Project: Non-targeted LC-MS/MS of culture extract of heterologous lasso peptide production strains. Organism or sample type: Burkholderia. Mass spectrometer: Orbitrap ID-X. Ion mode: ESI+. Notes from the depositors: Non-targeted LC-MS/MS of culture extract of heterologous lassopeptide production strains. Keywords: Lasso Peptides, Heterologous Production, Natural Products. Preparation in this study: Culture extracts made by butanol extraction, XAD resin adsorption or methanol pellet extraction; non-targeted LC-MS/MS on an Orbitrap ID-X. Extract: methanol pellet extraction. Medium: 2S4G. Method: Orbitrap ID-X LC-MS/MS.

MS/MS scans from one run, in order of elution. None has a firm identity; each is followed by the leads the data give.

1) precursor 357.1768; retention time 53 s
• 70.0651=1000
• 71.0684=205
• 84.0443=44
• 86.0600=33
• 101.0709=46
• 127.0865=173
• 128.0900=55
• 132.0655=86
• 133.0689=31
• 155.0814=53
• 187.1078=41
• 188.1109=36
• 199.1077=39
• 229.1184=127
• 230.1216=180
Fragments with one fitting formula: 155.0814 C7H11N2O2+, 132.0655 C5H10NO3+, 127.0865 C6H11N2O+, 70.0651 C4H8N+.

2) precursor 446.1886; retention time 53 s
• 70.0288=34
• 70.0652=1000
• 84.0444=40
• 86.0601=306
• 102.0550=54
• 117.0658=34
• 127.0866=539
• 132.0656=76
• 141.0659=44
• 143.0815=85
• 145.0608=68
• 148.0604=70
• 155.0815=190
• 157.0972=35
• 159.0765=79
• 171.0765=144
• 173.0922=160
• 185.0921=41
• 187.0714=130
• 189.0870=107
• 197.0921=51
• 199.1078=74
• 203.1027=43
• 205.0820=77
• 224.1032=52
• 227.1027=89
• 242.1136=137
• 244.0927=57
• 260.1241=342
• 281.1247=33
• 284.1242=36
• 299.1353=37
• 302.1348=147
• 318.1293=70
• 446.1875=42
Fragments with one fitting formula: 173.0922 C7H13N2O3+, 171.0765 C7H11N2O3+, 159.0765 C6H11N2O3+, 155.0815 C7H11N2O2+, 148.0604 C5H10NO4+, 145.0608 C5H9N2O3+, 143.0815 C6H11N2O2+, 132.0656 C5H10NO3+, 127.0866 C6H11N2O+, 102.0550 C4H8NO2+, 86.0601 C4H8NO+, 70.0652 C4H8N+. Ranked ion formulas (unconfirmed): C17H28N5O9+, score 0.43.

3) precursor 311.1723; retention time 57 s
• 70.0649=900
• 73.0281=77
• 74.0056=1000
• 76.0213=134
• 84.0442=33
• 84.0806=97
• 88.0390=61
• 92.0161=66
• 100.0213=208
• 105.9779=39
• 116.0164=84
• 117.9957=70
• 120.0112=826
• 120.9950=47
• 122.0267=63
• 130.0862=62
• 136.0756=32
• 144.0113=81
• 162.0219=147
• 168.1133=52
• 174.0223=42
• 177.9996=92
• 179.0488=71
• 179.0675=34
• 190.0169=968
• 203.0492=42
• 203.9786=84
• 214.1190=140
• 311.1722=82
Tentative composition C14H23N4O4+. This ion alone may not settle the call. Some main peaks are unassigned, so the spectrum may be mixed.

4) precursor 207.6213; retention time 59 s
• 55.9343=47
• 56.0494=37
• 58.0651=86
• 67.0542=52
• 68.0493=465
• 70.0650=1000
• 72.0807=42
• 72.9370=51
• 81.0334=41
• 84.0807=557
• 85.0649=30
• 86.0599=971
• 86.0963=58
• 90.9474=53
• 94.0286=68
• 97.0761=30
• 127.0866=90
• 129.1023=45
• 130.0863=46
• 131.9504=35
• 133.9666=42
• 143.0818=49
No confident match or formula.

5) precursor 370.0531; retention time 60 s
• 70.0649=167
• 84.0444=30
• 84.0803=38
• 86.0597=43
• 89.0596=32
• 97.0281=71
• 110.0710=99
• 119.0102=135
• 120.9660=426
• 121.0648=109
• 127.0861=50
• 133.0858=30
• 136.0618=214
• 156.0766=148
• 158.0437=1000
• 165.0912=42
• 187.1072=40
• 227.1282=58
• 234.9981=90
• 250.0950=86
[M+Na]+ of C10H14N5O7P; best candidate, uncertain: adenosine 5'-monophosphate, Nc1ncnc2c1ncn2C1OC(COP(=O)(O)O)C(O)C1O.
Assigned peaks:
70.0649 C4H8N+
86.0597 C4H8NO+
97.0281 C5H5O2+
110.0710 C5H8N3+
119.0102 C5H4NaO2+
127.0861 C6H11N2O+
136.0618 C5H6N5+
156.0766 C6H10N3O2+
158.0437 C5H5N5Na+
Candidates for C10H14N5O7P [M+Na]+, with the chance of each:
adenosine 5'-monophosphate, Nc1ncnc2c1ncn2C1OC(COP(=O)(O)O)C(O)C1O (67%)
3'-AMP, Nc1ncnc2c1ncn2C1OC(CO)C(OP(=O)(O)O)C1O (3%)
other (30%)

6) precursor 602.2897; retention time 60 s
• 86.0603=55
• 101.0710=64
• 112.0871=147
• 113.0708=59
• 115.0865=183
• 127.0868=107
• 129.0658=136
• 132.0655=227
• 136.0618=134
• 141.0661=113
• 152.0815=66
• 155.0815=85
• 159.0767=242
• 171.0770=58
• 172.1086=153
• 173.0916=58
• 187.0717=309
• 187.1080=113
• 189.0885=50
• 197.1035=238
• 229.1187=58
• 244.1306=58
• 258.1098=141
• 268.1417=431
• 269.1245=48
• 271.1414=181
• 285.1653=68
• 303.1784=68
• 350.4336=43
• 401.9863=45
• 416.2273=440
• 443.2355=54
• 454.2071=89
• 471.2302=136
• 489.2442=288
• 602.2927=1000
Tentative composition C23H40N9O10+.
Assigned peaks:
86.0603 C4H8NO+
101.0710 C4H9N2O+
112.0871 C5H10N3+
113.0708 C5H9N2O+
115.0865 C5H11N2O+
127.0868 C6H11N2O+
129.0658 C5H9N2O2+
132.0655 C5H10NO3+
136.0618 C5H6N5+
141.0661 C6H9N2O2+
152.0815 C7H10N3O+
155.0815 C7H11N2O2+
159.0767 C6H11N2O3+
171.0770 C7H11N2O3+
172.1086 C7H14N3O2+
173.0916 C7H13N2O3+
187.0717 C7H11N2O4+
187.1080 C8H15N2O3+
189.0885 C8H9N6+
197.1035 C8H13N4O2+
229.1187 C10H17N2O4+
244.1306 C11H14N7+
258.1098 C11H12N7O+
268.1417 C13H20N2O4+•
269.1245 C11H17N4O4+
271.1414 C12H15N8+
285.1653 C10H25N2O7+
303.1784 C11H23N6O4+
471.2302 C18H31N8O7+
602.2927 C23H40N9O10+ (precursor)
Candidates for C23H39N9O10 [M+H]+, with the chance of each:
NCC(=O)NC(CCCN=C(N)N)C(=O)NCC(=O)NC(CCC(=O)O)C(=O)NC(CO)C(=O)N1CCCC1C(=O)O (38%)
CC(NC(=O)C(CCCN=C(N)N)NC(=O)CN)C(=O)NC(CC(=O)O)C(=O)NC(CO)C(=O)N1CCCC1C(=O)O (5%)
CC(O)C(NC(=O)C(CC(=O)O)NC(=O)CNC(=O)C(CCCN=C(N)N)NC(=O)CN)C(=O)N1CCCC1C(=O)O (4%)
other (53%)

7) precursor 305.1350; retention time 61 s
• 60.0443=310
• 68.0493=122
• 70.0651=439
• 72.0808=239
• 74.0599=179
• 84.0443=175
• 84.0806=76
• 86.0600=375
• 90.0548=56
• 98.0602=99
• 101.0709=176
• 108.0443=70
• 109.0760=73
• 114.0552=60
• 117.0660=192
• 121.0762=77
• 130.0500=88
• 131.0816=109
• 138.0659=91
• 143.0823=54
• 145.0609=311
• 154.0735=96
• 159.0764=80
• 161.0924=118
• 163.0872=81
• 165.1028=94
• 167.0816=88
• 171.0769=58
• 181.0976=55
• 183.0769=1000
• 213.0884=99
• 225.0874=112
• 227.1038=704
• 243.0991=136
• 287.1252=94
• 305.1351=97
Ion C12H21N2O7+, likely [M+H]+ of C12H20N2O7; structure open. A better scan would help confirm this.
Assigned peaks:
60.0443 C2H6NO+
68.0493 C4H6N+
70.0651 C4H8N+
72.0808 C4H10N+
74.0599 C3H8NO+
84.0443 C4H6NO+
84.0806 C5H10N+
86.0600 C4H8NO+
90.0548 C3H8NO2+
98.0602 C5H8NO+
101.0709 C4H9N2O+
108.0443 C6H6NO+
109.0760 C6H9N2+
114.0552 C5H8NO2+
117.0660 C4H9N2O2+
121.0762 C7H9N2+
130.0500 C5H8NO3+
131.0816 C5H11N2O2+
143.0823 C6H11N2O2+
145.0609 C5H9N2O3+
159.0764 C6H11N2O3+
161.0924 C6H13N2O3+
163.0872 C9H11N2O+
165.1028 C9H13N2O+
167.0816 C8H11N2O2+
171.0769 C7H11N2O3+
181.0976 C9H13N2O2+
183.0769 C8H11N2O3+
225.0874 C10H13N2O4+ (C2H8O3 lost)
305.1351 C12H21N2O7+ (precursor)

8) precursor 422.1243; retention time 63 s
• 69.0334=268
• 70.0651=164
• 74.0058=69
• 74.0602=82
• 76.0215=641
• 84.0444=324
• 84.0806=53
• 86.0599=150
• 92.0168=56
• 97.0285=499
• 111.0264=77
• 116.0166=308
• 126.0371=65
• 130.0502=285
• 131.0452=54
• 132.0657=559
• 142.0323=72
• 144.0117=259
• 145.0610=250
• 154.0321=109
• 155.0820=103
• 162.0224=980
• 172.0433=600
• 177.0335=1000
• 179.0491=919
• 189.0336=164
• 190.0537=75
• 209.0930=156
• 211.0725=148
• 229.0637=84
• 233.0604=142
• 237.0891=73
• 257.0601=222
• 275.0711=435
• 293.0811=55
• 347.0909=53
Tentative composition C15H24N3O9S+.
Assigned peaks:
69.0334 C4H5O+
70.0651 C4H8N+
74.0058 C2H4NS+
74.0602 C3H8NO+
76.0215 C2H6NS+
84.0444 C4H6NO+
84.0806 C5H10N+
86.0599 C4H8NO+
92.0168 C2H6NOS+
97.0285 C5H5O2+
111.0264 C6H7S+
116.0166 C4H6NOS+
126.0371 C6H8NS+
130.0502 C5H8NO3+
131.0452 C4H7N2O3+
132.0657 C5H10NO3+
142.0323 C6H8NOS+
144.0117 C5H6NO2S+
145.0610 C5H9N2O3+
154.0321 C7H8NOS+
155.0820 C7H11N2O2+
162.0224 C5H8NO3S+
172.0433 C7H10NO2S+
190.0537 C7H12NO3S+
209.0930 C10H13N2O3+
229.0637 C9H13N2O3S+
257.0601 C10H13N2O4S+
293.0811 C10H17N2O6S+
347.0909 C13H19N2O7S+ (C2H5NO2 lost)
Candidates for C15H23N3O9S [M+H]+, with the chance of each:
NC(CCC(=O)NC(CSC1CC(=O)C(O)C1O)C(=O)NCC(=O)O)C(=O)O (15%)
other (85%)
